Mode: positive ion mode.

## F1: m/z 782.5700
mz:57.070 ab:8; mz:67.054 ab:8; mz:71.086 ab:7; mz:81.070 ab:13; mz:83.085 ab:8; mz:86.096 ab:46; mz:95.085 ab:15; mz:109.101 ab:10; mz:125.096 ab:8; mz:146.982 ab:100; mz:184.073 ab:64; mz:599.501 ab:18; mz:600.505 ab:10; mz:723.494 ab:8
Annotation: Main product ions: 146.982 C2H5NaO4P+, 95.085 C7H11+, 86.096 C5H12N+. Ion C42H82NNaO8P+, likely [M+Na]+ of C42H82NO8P; structure open. RT 5.5 min.

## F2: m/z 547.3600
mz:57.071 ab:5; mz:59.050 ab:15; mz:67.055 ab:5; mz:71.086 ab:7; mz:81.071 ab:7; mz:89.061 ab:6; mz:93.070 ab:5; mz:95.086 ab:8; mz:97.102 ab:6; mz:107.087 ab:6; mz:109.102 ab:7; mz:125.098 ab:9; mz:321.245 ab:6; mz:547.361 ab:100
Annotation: Main product ions: 95.086 C7H11+, 59.050 C3H7O+. Ion C30H52NaO7+, likely [M+Na]+ of C30H52O7; structure open. RT 5.5 min.

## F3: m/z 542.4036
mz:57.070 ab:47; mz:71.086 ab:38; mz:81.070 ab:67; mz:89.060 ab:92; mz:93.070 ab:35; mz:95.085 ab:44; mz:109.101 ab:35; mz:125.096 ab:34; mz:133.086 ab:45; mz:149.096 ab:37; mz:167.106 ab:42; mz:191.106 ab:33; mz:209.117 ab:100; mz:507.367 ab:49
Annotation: Losses from the precursor: H2O + NH3 to 507.367. Small ions: 95.085 C7H11+, 89.060 C4H9O2+, 81.070 C6H9+, 71.086 C5H11+, 57.070 C4H9+. Commonly read as 89.060 (polyethylene glycol unit), though other structures fit. Ranked ion formulas (unconfirmed): C30H56NO7+ (96% of fragment height). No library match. RT 5.5 min.

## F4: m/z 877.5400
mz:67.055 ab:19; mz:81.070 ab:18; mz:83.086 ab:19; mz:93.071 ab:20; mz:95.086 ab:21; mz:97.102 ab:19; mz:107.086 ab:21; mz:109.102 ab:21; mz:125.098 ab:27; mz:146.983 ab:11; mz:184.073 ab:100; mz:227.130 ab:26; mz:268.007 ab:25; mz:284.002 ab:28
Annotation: Small ions: 109.102 C8H13+, 107.086 C8H11+, 95.086 C7H11+, 93.071 C7H9+, 83.086 C6H11+. No formula scored well. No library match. RT 5.5 min.

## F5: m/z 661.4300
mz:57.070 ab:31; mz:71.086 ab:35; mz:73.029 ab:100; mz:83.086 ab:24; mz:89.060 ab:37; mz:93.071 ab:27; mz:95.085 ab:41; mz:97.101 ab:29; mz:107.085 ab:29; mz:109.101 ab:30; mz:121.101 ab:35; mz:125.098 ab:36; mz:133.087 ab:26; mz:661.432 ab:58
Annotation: Small ions: 121.101 C9H13+, 95.085 C7H11+, 89.060 C4H9O2+, 73.029 C3H5O2+, 71.086 C5H11+. Commonly read as 89.060 (polyethylene glycol unit), though other structures fit. No formula scored well. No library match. RT 5.6 min.

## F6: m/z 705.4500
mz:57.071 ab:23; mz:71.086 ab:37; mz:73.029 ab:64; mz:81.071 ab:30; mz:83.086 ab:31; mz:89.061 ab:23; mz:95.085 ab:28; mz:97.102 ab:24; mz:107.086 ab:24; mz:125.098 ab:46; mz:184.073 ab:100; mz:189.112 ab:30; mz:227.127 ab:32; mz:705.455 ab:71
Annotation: Small ions: 95.085 C7H11+, 83.086 C6H11+, 81.071 C6H9+, 73.029 C3H5O2+, 71.086 C5H11+. No formula scored well. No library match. RT 5.6 min.

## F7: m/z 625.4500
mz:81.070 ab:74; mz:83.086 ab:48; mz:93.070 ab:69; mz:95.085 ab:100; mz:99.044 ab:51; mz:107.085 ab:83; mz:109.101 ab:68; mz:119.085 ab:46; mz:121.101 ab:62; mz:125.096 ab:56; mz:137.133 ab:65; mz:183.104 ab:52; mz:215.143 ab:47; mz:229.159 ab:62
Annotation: Best ion formula, uncertain: C32H65O11+. Another ion of the same compound would help confirm this. RT 5.6 min.

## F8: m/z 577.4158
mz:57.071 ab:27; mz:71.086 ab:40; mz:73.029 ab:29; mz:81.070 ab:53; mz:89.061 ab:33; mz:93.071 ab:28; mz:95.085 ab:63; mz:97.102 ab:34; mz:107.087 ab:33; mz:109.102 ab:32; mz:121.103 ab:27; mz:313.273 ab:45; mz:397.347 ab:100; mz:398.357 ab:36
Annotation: Small ions: 97.102 C7H13+, 95.085 C7H11+, 89.061 C4H9O2+, 81.070 C6H9+, 71.086 C5H11+. Commonly read as 89.061 (polyethylene glycol unit), though other structures fit. No formula scored well. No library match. RT 5.6 min.

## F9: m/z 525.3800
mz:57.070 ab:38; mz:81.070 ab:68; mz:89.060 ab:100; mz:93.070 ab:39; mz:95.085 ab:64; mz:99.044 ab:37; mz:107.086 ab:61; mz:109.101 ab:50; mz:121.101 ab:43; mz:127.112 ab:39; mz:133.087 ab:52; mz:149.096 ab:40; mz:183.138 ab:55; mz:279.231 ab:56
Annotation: Small ions: 109.101 C8H13+, 107.086 C8H11+, 95.085 C7H11+, 89.060 C4H9O2+, 81.070 C6H9+. Commonly read as 89.060 (polyethylene glycol unit), though other structures fit. Ranked ion formulas (unconfirmed): C30H53O7+ (95% of fragment height). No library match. RT 5.6 min.

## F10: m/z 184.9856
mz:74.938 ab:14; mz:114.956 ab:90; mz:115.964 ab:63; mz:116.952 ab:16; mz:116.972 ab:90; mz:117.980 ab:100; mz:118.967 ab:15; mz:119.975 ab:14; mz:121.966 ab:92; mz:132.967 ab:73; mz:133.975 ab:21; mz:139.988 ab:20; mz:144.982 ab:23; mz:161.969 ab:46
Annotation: Reads as inorganic or metal-containing ion. RT 5.6 min.

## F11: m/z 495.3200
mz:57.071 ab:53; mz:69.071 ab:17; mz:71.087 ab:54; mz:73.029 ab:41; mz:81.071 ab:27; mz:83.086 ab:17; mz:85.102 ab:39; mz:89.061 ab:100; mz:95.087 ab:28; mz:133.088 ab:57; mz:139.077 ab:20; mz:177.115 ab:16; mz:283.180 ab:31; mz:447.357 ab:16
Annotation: Small ions: 89.061 C4H9O2+, 85.102 C6H13+, 73.029 C3H5O2+, 71.087 C5H11+, 57.071 C4H9+. Commonly read as 89.061 (polyethylene glycol unit), though other structures fit. No formula scored well. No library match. RT 5.6 min.

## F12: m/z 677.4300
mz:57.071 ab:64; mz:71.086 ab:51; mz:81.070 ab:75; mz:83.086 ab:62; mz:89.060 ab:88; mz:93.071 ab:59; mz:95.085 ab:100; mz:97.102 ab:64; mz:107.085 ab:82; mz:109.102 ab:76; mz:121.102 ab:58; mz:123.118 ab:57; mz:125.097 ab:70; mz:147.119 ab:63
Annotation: Small ions: 109.102 C8H13+, 107.085 C8H11+, 95.085 C7H11+, 89.060 C4H9O2+, 81.070 C6H9+. Commonly read as 89.060 (polyethylene glycol unit), though other structures fit. No formula scored well. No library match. RT 5.6 min.

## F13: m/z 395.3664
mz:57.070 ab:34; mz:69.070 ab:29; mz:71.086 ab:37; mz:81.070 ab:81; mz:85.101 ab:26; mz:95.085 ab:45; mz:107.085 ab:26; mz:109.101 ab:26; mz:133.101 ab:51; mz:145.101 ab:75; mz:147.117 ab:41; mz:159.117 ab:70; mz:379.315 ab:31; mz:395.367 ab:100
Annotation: Fragments: 159.117 C12H15+, 145.101 C11H13+, 133.101 C10H13+, 81.070 C6H9+. Ion C29H47+, likely [M+H-2H2O]+ of C29H50O2; structure open. RT 5.6 min.

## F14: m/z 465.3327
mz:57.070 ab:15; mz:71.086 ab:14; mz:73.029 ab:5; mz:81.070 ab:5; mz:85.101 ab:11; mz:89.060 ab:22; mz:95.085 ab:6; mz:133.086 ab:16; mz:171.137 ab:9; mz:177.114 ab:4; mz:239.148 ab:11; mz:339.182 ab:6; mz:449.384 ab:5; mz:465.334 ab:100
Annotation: Best ion formula, uncertain: C29H46NaO3+. Another ion of the same compound would help confirm this. RT 5.6 min.

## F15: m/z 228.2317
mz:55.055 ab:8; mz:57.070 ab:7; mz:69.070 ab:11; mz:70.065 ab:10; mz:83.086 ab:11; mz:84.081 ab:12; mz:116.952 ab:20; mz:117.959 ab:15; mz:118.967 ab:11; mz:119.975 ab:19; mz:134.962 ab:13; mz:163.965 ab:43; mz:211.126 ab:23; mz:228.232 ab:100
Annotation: Fragment formulas: 84.081 C5H10N+, 83.086 C6H11+. Ion C14H30NO+, likely [M+H]+ of C14H29NO; structure open. Some main peaks are unassigned, so the spectrum may be mixed. RT 5.6 min.

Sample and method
Organism or sample type: Homo sapiens
MS platform: Q Exactive
Preparation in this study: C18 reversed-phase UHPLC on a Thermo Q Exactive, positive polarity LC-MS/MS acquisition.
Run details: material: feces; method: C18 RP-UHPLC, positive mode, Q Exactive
Dataset: ONR HumanStudy
Keywords: Sleep
